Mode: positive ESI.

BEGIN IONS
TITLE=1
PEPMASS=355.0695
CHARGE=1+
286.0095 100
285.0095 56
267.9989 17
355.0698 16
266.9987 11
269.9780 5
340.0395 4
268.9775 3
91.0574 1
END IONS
Reads as siloxane background ion. A better scan would help confirm this. Confidence 0.93. Elutes at 19.8 min.

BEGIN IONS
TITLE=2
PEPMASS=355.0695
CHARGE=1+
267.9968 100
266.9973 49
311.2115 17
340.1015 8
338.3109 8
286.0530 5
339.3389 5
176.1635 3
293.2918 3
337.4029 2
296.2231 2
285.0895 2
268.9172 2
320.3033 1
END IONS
Reads as siloxane background ion. A better scan would help confirm this. Confidence 0.93. Elutes at 19.8 min.

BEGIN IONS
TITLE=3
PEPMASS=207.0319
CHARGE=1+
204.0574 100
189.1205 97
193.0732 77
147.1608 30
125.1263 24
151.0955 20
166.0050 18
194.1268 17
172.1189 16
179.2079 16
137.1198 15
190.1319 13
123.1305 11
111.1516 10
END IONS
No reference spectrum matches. No formula scored well. Elutes at 19.8 min.

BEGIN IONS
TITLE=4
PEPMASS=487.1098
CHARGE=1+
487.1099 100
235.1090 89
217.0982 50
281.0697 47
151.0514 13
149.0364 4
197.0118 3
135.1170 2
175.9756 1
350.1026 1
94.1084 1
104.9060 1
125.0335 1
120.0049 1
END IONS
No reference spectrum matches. Candidate ion formulas, none certain: C24H20N2NaO8+, score 0.32; C21H24KN2O9+, score 0.15. Elutes at 19.9 min.

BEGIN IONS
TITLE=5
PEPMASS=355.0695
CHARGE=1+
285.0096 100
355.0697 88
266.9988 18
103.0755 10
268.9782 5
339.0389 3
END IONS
Reads as siloxane background ion. Confidence 0.95. Elutes at 19.9 min.

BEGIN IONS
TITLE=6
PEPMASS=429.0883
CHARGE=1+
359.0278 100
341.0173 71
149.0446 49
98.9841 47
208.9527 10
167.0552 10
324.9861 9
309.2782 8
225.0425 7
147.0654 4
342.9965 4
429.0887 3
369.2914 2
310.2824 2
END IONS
Reads as siloxane background ion. Confidence 0.95. Elutes at 20.0 min.

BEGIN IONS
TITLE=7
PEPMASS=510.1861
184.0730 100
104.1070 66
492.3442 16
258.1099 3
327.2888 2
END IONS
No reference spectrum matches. Candidate ion formulas, none certain: C26H28N3O8+, score 0.09. Small ions: 104.1070 C5H14NO+. Commonly read as 104.1070 (choline), though other structures fit. Elutes at 20.1 min.

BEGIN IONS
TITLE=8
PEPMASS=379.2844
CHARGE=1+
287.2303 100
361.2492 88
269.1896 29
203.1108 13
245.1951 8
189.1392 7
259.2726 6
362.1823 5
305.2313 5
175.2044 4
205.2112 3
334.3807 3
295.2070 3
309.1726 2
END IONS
Composition C23H39O4+; not identified further. A better scan would help confirm this. Some main peaks are unassigned, so the spectrum may be mixed. Elutes at 20.1 min.

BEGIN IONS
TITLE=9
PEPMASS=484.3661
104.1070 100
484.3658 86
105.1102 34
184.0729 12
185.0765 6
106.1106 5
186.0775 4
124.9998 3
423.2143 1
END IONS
Tentative composition C24H53NO6P+. What was isolated is the M+2 isotope of that ion. Confidence 0.51. Elutes at 20.1 min.

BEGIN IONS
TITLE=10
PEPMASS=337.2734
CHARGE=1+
337.2733 100 precursor
263.2365 20 C18H31O+ (loss of C3H6O2)
95.0855 17 C7H11+
109.1011 16 C8H13+
123.1166 10 C9H15+
245.2260 8 C18H29+ (loss of C3H8O3)
121.1011 6 C9H13+
97.1012 6 C7H13+
135.1167 5 C10H15+
149.1322 5 C11H17+
163.1478 4 C12H19+
133.1010 4 C10H13+
137.1322 4 C10H17+
161.1321 4 C12H17+
END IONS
Likely the lipid MG 18:2 (C21H38O4, [M+H-H2O]+). Confidence 0.72. Elutes at 20.3 min.

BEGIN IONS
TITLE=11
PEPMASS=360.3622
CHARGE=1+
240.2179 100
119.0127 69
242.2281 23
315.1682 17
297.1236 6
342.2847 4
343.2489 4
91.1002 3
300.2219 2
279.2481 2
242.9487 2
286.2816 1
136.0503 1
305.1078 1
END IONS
Composition C25H46N+; not identified further. A better scan would help confirm this. Some main peaks are unassigned, so the spectrum may be mixed. Elutes at 20.4 min.

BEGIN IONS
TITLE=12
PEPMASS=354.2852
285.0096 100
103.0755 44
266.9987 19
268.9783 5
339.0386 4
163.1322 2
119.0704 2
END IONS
Reads as siloxane background ion. Confidence 0.95. Elutes at 20.8 min.

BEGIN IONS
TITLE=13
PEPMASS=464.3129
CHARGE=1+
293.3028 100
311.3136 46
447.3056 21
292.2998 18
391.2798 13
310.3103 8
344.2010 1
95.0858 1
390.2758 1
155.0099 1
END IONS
Composition C23H47NO6P+; not identified further. Elutes at 21.0 min.

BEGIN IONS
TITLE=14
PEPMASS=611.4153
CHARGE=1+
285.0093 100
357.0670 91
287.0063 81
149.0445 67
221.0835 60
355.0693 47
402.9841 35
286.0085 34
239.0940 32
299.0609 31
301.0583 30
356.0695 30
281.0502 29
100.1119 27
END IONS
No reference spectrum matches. No formula scored well. Small ions: 149.0445 C5H9O5+, 100.1119 C6H14N+. Elutes at 21.2 min.

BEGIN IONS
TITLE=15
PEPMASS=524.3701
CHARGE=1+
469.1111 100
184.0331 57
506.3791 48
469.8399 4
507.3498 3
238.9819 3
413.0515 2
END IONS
Tentative composition C26H55NO7P+. Some main peaks are unassigned, so the spectrum may be mixed. Elutes at 21.5 min.

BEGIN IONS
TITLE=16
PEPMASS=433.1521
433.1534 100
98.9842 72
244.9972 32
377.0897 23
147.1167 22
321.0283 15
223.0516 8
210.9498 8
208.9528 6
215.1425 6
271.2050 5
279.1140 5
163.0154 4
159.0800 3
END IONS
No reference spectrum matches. No formula scored well. Neutral losses: C4H8 to 377.0897. Small ions: 147.1167 C11H15+. Elutes at 21.8 min.

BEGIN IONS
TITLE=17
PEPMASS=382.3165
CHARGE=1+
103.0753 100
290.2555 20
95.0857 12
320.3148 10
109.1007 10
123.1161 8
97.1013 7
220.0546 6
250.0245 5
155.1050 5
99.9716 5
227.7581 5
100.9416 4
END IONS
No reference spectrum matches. No formula scored well. Small ions: 123.1161 C9H15+, 109.1007 C8H13+, 103.0753 C5H11O2+, 97.1013 C7H13+, 95.0857 C7H11+. Elutes at 22.0 min.

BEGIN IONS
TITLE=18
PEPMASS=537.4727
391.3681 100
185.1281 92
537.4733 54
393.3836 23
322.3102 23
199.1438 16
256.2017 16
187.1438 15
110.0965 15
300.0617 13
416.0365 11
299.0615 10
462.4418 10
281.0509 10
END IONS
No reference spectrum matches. Candidate ion formulas, none certain: C31H61N4O3+, score 0.09. Neutral losses: C2H5NO2 to 462.4418. Small ions: 110.0965 C7H12N+. Elutes at 22.2 min.

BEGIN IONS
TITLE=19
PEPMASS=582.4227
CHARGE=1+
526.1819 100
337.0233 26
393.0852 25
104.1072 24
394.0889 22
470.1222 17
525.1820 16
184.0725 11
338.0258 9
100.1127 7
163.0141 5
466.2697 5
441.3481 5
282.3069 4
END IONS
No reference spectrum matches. No formula scored well. Small ions: 104.1072 C5H14NO+, 100.1127 C6H14N+. Commonly read as 104.1072 (choline), though other structures fit. Elutes at 22.5 min.

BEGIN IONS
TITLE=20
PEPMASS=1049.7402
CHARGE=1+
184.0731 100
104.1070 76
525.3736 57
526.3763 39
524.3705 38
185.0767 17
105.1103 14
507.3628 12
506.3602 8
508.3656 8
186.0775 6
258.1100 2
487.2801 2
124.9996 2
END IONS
Composition C52H109N2O14P2+; not identified further. What was isolated is the M+2 isotope of that ion. Confidence 0.95. Elutes at 22.7 min.

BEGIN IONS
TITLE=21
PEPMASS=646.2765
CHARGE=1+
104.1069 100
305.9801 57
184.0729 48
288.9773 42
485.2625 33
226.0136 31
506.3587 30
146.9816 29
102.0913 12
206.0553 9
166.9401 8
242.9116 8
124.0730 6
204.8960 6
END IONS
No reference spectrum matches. No formula scored well. Small ions: 104.1069 C5H14NO+, 102.0913 C5H12NO+. Commonly read as 104.1069 (choline), though other structures fit. Elutes at 22.8 min.

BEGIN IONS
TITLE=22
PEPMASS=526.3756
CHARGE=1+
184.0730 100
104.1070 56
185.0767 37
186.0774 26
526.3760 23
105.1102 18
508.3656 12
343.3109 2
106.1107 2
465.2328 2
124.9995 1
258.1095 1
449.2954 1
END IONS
Tentative composition C26H55NO7P+. What was isolated is the M+2 isotope of that ion. Confidence 0.80. Elutes at 22.9 min.

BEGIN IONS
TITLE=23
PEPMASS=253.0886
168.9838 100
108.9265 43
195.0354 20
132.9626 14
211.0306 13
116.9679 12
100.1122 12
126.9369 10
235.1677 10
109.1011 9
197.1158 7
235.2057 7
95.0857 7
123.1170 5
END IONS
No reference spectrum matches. No formula scored well. Small ions: 123.1170 C9H15+, 109.1011 C8H13+, 95.0857 C7H11+. Elutes at 23.5 min.

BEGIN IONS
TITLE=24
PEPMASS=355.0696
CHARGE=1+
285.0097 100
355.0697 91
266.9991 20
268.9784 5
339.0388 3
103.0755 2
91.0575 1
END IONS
Reads as siloxane background ion. Confidence 0.95. Elutes at 23.6 min.

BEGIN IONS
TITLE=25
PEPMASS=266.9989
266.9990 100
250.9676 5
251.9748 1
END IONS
Reads as inorganic or metal-containing ion. A better scan would help confirm this. Confidence 0.78. Elutes at 23.7 min.

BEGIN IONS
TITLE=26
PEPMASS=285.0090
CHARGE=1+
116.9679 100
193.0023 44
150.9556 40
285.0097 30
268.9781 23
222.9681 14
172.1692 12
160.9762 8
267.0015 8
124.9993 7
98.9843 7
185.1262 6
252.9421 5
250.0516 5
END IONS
Reads as inorganic or metal-containing ion. Confidence 0.80. Elutes at 23.8 min.

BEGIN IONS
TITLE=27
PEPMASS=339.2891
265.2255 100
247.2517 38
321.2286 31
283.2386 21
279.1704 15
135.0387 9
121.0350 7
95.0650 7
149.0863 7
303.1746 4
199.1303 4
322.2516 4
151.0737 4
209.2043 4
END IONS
Composition C21H39O3+; not identified further. A better scan would help confirm this. Some main peaks are unassigned, so the spectrum may be mixed. Elutes at 24.3 min.

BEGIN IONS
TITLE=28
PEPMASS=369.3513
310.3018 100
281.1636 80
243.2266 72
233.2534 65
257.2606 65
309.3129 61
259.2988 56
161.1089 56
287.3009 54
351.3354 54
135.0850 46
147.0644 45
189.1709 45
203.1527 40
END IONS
Tentative composition C27H45+. A better scan would help confirm this. Some main peaks are unassigned, so the spectrum may be mixed. Elutes at 24.4 min.

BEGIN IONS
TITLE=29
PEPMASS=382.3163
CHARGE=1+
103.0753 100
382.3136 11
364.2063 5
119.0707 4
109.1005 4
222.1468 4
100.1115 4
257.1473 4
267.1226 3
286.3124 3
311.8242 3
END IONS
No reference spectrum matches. No formula scored well. Small ions: 103.0753 C5H11O2+. Elutes at 24.5 min.

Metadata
Organism: Mus musculus
Mass spectrometer: LTQ Orbitrap Velos Pro
This injection: method: lipidomics LC-MS/MS positive mode, LTQ Orbitrap Velos Pro; material: lung; time: 7 days
Study: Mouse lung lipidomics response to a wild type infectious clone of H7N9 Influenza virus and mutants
